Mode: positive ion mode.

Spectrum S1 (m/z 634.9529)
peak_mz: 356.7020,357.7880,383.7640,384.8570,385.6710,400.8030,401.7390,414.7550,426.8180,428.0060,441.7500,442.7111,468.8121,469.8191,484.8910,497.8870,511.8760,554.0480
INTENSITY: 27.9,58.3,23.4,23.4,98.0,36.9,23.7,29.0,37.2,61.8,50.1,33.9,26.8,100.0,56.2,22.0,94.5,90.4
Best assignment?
Reads as inorganic or metal-containing ion. RT = 45.2 min

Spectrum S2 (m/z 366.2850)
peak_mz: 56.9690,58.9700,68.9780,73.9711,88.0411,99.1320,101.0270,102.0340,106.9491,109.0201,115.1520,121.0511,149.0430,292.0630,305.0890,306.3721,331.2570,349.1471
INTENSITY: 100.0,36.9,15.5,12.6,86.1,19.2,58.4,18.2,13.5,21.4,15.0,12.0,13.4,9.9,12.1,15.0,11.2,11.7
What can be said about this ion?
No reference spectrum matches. No confident formula. RT = 45.3 min

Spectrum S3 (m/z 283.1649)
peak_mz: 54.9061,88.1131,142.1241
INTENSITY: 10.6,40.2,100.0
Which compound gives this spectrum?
Ion formula probably C14H23N2O4+. A better scan would help confirm this. RT = 45.3 min

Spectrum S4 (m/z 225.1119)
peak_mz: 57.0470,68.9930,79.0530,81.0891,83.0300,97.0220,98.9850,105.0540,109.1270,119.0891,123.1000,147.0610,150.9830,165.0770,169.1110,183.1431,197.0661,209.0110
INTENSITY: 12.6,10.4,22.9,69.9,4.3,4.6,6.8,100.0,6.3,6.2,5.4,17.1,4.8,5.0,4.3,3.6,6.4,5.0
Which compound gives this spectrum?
Ion formula probably C12H17O4+. RT = 45.3 min.
Annotated peaks: 79.0530 = C6H7+; 105.0540 = C4H9O3+

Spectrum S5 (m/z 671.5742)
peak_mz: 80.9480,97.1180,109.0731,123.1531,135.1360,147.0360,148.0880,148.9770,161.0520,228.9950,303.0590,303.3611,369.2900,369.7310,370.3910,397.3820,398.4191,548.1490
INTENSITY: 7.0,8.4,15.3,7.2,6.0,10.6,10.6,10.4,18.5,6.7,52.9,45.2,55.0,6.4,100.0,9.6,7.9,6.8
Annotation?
The ion is C45H76NaO2+. Another ion of the same compound would help confirm this. RT = 45.2 min

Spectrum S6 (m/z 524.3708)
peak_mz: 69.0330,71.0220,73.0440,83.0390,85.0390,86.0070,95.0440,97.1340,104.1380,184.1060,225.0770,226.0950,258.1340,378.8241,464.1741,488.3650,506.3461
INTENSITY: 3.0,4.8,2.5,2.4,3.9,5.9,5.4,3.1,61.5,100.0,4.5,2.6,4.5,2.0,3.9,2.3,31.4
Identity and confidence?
The ion is C26H55NO7P+. A better scan would help confirm this. Some main peaks are unassigned, so the spectrum may be mixed. RT = 45.3 min

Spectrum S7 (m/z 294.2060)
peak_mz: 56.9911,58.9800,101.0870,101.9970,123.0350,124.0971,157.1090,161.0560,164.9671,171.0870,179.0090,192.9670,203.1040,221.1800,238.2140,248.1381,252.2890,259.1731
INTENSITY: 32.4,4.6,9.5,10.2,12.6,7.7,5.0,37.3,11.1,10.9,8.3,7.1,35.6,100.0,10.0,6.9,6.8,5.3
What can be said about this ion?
Ion formula probably C17H28NO3+. A better scan would help confirm this. Some main peaks are unassigned, so the spectrum may be mixed. RT = 45.3 min

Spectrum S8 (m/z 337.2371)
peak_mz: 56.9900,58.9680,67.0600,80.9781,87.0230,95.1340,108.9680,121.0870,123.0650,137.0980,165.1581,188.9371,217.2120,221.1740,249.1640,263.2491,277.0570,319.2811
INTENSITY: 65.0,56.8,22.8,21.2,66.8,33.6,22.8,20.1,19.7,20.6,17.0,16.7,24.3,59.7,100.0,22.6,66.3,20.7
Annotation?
The ion is C20H33O4+. RT = 45.2 min

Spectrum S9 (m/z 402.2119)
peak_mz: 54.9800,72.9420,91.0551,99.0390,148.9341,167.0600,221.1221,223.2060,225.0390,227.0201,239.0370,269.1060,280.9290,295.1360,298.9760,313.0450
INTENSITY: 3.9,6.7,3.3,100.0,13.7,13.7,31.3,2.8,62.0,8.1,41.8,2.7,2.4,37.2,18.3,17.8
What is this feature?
Reads as siloxane background ion. A better scan would help confirm this. RT = 45.3 min

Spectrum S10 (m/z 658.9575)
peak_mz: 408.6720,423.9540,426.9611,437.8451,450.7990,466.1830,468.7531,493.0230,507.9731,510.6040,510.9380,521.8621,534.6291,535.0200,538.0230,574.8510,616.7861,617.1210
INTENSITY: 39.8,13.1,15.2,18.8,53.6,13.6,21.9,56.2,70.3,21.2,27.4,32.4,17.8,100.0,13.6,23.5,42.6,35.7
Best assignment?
Reads as inorganic or metal-containing ion. RT = 45.3 min

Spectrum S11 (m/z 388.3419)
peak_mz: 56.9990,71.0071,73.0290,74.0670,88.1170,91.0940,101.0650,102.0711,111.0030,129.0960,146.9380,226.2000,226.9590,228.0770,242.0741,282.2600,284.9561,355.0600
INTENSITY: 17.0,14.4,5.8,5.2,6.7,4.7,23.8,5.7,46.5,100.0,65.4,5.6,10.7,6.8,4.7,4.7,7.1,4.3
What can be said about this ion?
Ion formula probably C22H46NO4+. A better scan would help confirm this. Some main peaks are unassigned, so the spectrum may be mixed. RT = 45.2 min

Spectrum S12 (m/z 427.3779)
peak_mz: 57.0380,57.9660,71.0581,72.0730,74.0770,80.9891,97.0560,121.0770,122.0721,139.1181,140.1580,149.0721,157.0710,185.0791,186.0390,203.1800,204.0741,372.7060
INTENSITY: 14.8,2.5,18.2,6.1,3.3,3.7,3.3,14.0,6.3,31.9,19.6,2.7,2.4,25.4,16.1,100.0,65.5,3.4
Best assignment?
The ion is C26H51O4+. A better scan would help confirm this. Some main peaks are unassigned, so the spectrum may be mixed. RT = 45.3 min

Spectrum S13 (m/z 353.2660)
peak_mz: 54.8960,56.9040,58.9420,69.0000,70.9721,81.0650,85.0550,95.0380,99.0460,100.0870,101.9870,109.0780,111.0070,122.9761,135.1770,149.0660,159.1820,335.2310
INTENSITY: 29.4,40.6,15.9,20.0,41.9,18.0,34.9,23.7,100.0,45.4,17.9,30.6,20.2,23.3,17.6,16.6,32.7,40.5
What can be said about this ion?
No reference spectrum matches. No confident formula. RT = 45.3 min

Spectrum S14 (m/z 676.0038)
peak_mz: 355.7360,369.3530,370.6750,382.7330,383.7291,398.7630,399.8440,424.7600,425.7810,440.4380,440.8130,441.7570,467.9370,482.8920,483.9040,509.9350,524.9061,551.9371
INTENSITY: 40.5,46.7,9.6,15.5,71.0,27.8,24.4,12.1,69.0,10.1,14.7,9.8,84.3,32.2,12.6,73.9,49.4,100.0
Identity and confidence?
Reads as inorganic or metal-containing ion. RT = 45.2 min

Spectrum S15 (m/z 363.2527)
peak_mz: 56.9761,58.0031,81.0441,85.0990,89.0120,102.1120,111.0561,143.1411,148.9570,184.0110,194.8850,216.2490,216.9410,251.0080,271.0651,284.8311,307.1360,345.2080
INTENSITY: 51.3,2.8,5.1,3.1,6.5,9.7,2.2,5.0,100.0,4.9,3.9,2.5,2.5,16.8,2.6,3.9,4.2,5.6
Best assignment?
The ion is C22H35O4+. A better scan would help confirm this. Some main peaks are unassigned, so the spectrum may be mixed. RT = 45.3 min

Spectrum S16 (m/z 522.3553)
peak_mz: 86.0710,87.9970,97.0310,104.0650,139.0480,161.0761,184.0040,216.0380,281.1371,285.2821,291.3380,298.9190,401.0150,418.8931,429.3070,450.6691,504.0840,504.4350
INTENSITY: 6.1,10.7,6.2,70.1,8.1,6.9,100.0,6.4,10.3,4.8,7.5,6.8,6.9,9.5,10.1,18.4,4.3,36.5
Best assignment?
Ion formula probably C26H53NO7P+. A better scan would help confirm this. RT = 45.2 min

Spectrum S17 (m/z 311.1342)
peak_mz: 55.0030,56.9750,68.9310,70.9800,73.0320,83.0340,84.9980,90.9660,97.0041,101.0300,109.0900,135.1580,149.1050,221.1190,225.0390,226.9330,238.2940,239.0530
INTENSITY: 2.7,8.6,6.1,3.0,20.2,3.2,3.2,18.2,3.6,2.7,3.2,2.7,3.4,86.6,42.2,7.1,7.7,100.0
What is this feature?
Reads as siloxane background ion. A better scan would help confirm this. RT = 45.3 min

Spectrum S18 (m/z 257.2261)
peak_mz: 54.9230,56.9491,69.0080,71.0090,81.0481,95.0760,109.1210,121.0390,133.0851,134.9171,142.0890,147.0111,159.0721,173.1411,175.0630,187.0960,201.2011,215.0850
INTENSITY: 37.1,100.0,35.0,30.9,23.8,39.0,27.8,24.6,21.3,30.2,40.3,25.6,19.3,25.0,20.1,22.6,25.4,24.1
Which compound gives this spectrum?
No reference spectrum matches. No confident formula. RT = 45.2 min

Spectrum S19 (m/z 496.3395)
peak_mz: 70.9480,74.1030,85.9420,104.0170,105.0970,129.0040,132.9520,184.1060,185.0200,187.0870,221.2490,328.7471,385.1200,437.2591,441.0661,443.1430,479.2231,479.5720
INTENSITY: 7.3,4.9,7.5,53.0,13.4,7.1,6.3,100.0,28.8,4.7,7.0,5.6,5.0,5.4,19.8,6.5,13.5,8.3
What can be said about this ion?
Ion formula probably C24H51NO7P+. A better scan would help confirm this. Some main peaks are unassigned, so the spectrum may be mixed. RT = 45.2 min

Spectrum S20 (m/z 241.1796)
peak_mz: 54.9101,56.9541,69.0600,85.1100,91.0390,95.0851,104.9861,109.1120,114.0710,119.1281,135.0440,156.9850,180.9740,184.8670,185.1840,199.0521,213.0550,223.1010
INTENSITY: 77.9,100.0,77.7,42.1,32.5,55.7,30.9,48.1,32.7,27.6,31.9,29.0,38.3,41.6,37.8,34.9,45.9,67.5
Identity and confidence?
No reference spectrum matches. No confident formula. RT = 45.3 min

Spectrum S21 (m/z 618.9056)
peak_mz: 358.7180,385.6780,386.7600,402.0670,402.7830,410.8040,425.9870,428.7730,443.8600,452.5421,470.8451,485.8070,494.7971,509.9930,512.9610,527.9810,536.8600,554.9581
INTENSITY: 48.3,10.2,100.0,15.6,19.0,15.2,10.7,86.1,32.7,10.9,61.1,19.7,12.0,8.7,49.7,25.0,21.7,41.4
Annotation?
Reads as inorganic or metal-containing ion. RT = 45.3 min

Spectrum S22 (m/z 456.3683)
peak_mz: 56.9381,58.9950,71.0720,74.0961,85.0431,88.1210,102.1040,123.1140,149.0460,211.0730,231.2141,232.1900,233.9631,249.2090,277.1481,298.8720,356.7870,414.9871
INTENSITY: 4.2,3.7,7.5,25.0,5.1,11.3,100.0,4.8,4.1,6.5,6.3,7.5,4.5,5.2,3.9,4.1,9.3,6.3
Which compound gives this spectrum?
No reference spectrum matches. Candidate ion formulas, none certain: C26H50NO5+, score 0.20. RT = 45.2 min

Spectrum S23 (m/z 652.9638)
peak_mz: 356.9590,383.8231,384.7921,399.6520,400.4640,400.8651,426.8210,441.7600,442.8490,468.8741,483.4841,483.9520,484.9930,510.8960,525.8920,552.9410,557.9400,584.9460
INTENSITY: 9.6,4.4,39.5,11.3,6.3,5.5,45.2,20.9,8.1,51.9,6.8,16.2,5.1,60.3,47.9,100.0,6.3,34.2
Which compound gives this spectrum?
Reads as inorganic or metal-containing ion. RT = 45.3 min

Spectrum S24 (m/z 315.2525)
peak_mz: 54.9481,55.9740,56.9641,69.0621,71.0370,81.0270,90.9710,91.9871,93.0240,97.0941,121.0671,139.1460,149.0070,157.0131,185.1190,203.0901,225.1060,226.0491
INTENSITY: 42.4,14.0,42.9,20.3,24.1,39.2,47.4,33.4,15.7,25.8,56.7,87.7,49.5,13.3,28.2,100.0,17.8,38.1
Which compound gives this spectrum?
The ion is C18H35O4+. A better scan would help confirm this. Some main peaks are unassigned, so the spectrum may be mixed. RT = 45.3 min

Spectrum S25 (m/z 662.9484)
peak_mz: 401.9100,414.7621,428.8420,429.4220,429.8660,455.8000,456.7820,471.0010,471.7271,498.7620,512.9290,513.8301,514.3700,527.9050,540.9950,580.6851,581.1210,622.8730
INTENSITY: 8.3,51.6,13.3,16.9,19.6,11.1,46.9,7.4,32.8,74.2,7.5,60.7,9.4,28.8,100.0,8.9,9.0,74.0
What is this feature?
Reads as inorganic or metal-containing ion. RT = 45.2 min

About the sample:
Organism: Homo sapiens
MS platform: Orbitrap Eclipse
Method: MS/MS in quadrupole linear ion trap
Material: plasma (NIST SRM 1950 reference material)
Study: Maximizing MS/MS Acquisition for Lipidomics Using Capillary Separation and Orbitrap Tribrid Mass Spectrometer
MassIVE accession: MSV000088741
